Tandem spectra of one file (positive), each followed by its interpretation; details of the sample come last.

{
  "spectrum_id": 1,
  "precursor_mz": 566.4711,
  "peaks": [[330.2645, 110, "C18H36NO4+"], [327.2727, 150], [326.2693, 563, "C19H36NO3+"], [313.2569, 91], [312.2535, 551, "C18H34NO3+"], [251.2371, 146, "C17H31O+"], [238.2244, 101], [237.2217, 274, "C16H29O+"], [233.2258, 151, "C17H29+"], [219.2115, 143, "C16H27+"], [135.1165, 126, "C10H15+"], [121.1007, 106, "C9H13+"], [97.1004, 100, "C7H13+"], [95.0852, 95, "C7H11+"], [83.0849, 95, "C6H11+"], [81.0697, 119, "C6H9+"], [76.0390, 999, "C2H6NO2+"], [69.0691, 100, "C5H9+"]]
}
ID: Best ion formula, uncertain: C34H64NO5+. A better scan would help confirm this. RT = 11.9 min.
Possible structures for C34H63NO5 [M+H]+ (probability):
- 2-[8-[(Z)-hexadec-9-enoyl]oxyhexadecanoylamino]acetic acid, CCCCCCC=CCCCCCCCC(=O)OC(CCCCCCCC)CCCCCCC(=O)NCC(=O)O 0.15
- not listed 0.85

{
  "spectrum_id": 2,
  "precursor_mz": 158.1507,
  "peaks": [[158.1534, 999, "C9H20NO+ precursor"], [123.1162, 63, "C9H15+ loss of H2O + NH3"], [111.0798, 36], [103.0955, 47], [102.0911, 679, "C5H12NO+ loss of C4H8"], [99.0787, 40], [86.0959, 39, "C5H12N+ loss of C4H8O"], [85.0659, 87], [83.0497, 57, "C5H7O+ loss of C4H13N"], [81.0691, 107, "C6H9+ loss of C3H11NO"], [72.0843, 46], [60.0440, 36], [59.0685, 70], [58.0643, 467, "C3H8N+ loss of C6H12O"], [57.0696, 924, "C4H9+ loss of C5H11NO"], [46.0282, 653, "CH4NO+ loss of C8H16"]]
}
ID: C9H20NO+; most likely C9H19NO as [M+H]+. No structure assigned. RT = 13.1 min

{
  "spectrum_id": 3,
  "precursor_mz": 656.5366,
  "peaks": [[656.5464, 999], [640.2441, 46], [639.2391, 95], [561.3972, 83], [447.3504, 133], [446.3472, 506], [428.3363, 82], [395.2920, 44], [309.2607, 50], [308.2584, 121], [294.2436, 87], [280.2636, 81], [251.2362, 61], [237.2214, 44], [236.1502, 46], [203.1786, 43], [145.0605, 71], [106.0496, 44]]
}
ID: Low-mass fragments fit 145.0605 C5H9N2O3+, 106.0496 C3H8NO3+. No confident formula. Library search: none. RT = 11.6 min

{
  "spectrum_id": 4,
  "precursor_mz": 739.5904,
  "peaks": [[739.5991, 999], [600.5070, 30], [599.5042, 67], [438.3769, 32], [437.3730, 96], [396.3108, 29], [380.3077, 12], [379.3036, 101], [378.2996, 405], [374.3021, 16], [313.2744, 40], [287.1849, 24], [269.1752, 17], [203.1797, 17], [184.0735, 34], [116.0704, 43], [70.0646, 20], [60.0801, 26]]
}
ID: Low-mass fragments fit 116.0704 C5H10NO2+, 70.0646 C4H8N+, 60.0801 C3H10N+. No confident formula. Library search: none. RT = 10.3 min

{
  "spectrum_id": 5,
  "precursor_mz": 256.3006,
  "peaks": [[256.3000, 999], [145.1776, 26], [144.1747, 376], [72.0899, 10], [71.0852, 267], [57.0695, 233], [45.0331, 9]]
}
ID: Low-mass fragments fit 144.1747 C9H22N+, 71.0852 C5H11+, 57.0695 C4H9+. No confident formula. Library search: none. RT = 14.3 min

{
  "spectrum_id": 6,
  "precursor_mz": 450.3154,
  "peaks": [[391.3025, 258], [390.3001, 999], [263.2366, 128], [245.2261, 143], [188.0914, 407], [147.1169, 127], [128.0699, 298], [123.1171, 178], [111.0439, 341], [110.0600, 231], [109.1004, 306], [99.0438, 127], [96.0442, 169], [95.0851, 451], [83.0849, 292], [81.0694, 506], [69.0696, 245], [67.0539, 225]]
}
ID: Low-mass fragments fit 147.1169 C11H15+, 123.1171 C9H15+, 109.1004 C8H13+, 95.0851 C7H11+, 83.0849 C6H11+, 81.0694 C6H9+, 69.0696 C5H9+, 67.0539 C5H7+. Formula candidates: C26H44NO5+ (score 0.44, explains 95%). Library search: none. RT = 10.9 min

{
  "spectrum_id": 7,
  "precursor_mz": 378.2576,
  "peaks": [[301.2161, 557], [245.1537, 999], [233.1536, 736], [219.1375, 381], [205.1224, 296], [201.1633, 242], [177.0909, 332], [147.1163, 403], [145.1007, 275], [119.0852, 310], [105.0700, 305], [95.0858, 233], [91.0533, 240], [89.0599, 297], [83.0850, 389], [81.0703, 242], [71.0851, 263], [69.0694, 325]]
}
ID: Low-mass fragments fit 147.1163 C11H15+, 145.1007 C11H13+, 119.0852 C9H11+, 105.0700 C8H9+, 95.0858 C7H11+, 91.0533 C7H7+, 89.0599 C4H9O2+, 83.0850 C6H11+, 81.0703 C6H9+, 71.0851 C5H11+, 69.0694 C5H9+. Commonly read as 91.0533 (benzyl or tropylium), 89.0599 (polyethylene glycol unit), though other structures fit. No confident formula. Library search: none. RT = 9.9 min

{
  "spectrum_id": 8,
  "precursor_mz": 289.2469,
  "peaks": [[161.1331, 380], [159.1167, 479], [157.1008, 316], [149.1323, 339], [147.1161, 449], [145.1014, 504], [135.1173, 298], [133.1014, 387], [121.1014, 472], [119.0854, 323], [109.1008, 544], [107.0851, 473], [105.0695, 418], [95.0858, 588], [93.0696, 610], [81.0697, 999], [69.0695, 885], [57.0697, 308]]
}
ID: Low-mass fragments fit 81.0697 C6H9+, 69.0695 C5H9+, 57.0697 C4H9+. Formula candidates: C15H33N2O3+ (score 0.26, explains 91%). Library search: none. RT = 9.7 min

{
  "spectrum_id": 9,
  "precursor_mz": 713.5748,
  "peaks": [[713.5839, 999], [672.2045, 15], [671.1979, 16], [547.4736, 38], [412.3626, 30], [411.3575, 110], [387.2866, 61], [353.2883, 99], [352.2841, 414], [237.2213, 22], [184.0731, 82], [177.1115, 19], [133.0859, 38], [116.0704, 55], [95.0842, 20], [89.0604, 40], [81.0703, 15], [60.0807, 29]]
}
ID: Low-mass fragments fit 116.0704 C5H10NO2+, 89.0604 C4H9O2+, 60.0807 C3H10N+. No confident formula. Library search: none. RT = 10.2 min

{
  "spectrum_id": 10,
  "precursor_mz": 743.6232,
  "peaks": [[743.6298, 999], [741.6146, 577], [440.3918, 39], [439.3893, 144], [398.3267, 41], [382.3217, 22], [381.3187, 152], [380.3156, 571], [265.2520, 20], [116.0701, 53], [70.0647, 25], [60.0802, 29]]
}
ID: Low-mass fragments fit 116.0701 C5H10NO2+, 60.0802 C3H10N+. No confident formula. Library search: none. RT = 10.7 min

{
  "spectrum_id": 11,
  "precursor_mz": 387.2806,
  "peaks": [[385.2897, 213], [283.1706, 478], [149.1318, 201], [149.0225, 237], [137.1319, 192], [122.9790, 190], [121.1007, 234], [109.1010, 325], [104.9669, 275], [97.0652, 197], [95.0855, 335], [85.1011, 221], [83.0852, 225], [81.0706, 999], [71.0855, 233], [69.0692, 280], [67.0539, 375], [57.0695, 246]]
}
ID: Low-mass fragments fit 149.1318 C11H17+, 137.1319 C10H17+, 121.1007 C9H13+, 109.1010 C8H13+, 97.0652 C6H9O+, 95.0855 C7H11+, 85.1011 C6H13+, 83.0852 C6H11+, 81.0706 C6H9+, 71.0855 C5H11+, 69.0692 C5H9+, 67.0539 C5H7+, 57.0695 C4H9+. No confident formula. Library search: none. RT = 10.2 min

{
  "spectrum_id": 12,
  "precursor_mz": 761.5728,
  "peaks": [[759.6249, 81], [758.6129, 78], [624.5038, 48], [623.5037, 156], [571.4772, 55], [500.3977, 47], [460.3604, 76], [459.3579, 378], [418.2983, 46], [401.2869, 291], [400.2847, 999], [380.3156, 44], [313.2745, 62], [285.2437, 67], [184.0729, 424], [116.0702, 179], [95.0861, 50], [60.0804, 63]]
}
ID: Low-mass fragments fit 116.0702 C5H10NO2+, 60.0804 C3H10N+. No confident formula. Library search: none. RT = 10.0 min

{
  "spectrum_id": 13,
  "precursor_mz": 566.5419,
  "peaks": [[549.5425, 370], [548.5385, 999, "C36H70NO2+ loss of H2O"], [547.5278, 77], [546.5262, 117], [356.3510, 165, "C22H46NO2+"], [339.3451, 190], [338.3416, 984, "C22H44NO+"], [320.3301, 274, "C22H42N+"], [303.3025, 92, "C22H39+"], [229.2346, 80], [228.2324, 397, "C14H30NO+"], [135.1164, 99, "C10H15+"], [121.1003, 78, "C9H13+"], [107.0854, 95, "C8H11+"], [95.0854, 87, "C7H11+"], [81.0694, 87, "C6H9+"], [69.0692, 73, "C5H9+"], [60.0439, 141, "C2H6NO+"]]
}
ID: Tentatively the lipid Cer 36:1;O2 (C36H71NO3, [M+H]+). RT = 12.2 min

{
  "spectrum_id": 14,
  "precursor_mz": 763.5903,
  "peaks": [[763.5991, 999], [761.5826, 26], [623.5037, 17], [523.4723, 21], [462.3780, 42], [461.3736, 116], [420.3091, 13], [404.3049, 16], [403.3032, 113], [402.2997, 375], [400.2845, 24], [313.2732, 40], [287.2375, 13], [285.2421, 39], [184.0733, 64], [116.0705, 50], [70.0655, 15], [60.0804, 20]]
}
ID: Low-mass fragments fit 116.0705 C5H10NO2+, 60.0804 C3H10N+. No confident formula. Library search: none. RT = 10.2 min

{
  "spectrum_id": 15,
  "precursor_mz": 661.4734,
  "peaks": [[521.4542, 490], [360.2624, 185], [359.2573, 999, "C23H35O3+"], [338.3410, 717], [285.2202, 351, "C20H29O+"], [267.2110, 210, "C20H27+"], [201.1635, 383, "C15H21+"], [173.1322, 204, "C13H17+"], [159.1174, 177, "C12H15+"], [147.1171, 240, "C11H15+"], [133.1009, 173, "C10H13+"], [121.1015, 267, "C9H13+"], [119.0857, 278, "C9H11+"], [109.1009, 496, "C8H13+"], [107.0853, 241, "C8H11+"], [95.0856, 229, "C7H11+"], [93.0697, 210, "C7H9+"], [81.0698, 320, "C6H9+"]]
}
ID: Best ion formula, uncertain: C43H65O5+. RT = 11.4 min

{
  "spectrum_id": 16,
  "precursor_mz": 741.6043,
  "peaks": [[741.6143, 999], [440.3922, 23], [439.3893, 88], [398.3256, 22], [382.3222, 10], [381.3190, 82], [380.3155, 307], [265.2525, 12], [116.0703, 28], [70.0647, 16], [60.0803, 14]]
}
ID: Low-mass fragments fit 116.0703 C5H10NO2+, 70.0647 C4H8N+. No confident formula. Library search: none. RT = 10.5 min

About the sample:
Sample origin: Taonia atomaria
Acquired on: LCMS q-Tof
Preparation in this study: Fronds dipped 5 s in methanol; UHPLC (Kinetex phenylhexyl) with Bruker QToF Impact II, positive ESI; XCMS processing.
Study design: Surface metabolome of the brown alga Taonia atomaria was monitored monthly from February to July 2017 at five Mediterranean sites with different trace metal contamination. The study relates surface metabolite profiles to season, site, and environmental parameters such as temperature and copper.
Material: algal surface extract
Extract: methanol, 5 s dip
Project: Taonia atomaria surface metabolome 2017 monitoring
Keywords: Seaweed, Taonia atomaria, Surface metabolome, Epibiosis, LCMS
